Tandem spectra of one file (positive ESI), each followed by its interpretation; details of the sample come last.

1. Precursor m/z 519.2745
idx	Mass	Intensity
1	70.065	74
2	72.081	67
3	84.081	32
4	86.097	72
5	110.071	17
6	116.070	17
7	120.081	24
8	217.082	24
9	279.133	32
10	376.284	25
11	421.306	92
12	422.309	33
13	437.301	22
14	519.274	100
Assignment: Small ions: 120.081 C8H10N+, 116.070 C5H10NO2+, 86.097 C5H12N+, 84.081 C5H10N+, 72.081 C4H10N+, 70.065 C4H8N+. RT 2.1 min.

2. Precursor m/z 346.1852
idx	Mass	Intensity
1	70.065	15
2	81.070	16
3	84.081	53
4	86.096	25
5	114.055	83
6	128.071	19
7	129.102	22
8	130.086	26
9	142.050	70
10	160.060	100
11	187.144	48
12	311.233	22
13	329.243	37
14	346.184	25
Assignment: Small ions: 142.050 C6H8NO3+, 114.055 C5H8NO2+, 86.096 C5H12N+, 84.081 C5H10N+, 81.070 C6H9+, 70.065 C4H8N+. RT 2.1 min.

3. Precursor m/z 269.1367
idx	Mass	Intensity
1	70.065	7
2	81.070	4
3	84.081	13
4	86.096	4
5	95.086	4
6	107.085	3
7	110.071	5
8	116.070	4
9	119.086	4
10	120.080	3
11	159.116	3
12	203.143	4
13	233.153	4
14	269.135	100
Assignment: Precursor loses C6H10O5 to 107.085. Small ions: 119.086 C9H11+, 116.070 C5H10NO2+, 107.085 C8H11+, 95.086 C7H11+, 86.096 C5H12N+, 84.081 C5H10N+, 81.070 C6H9+, 70.065 C4H8N+. RT 2.1 min.

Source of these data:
Species: Mus musculus
Acquired on: Q Exactive
Preparation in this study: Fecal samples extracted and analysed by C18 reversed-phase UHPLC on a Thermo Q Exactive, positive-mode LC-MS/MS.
Sample: medium: regular chow diet; material: feces; treatment: control (no sleep disruption); strain: C57BL/6N; method: C18 RP UHPLC, Q Exactive, positive mode; time: before sleep disruption; latitude and longitude as deposited: 42.06 N, 87.67 W
Data set: ONR MouseStudy
Tags: Sleep Disruption
Accession: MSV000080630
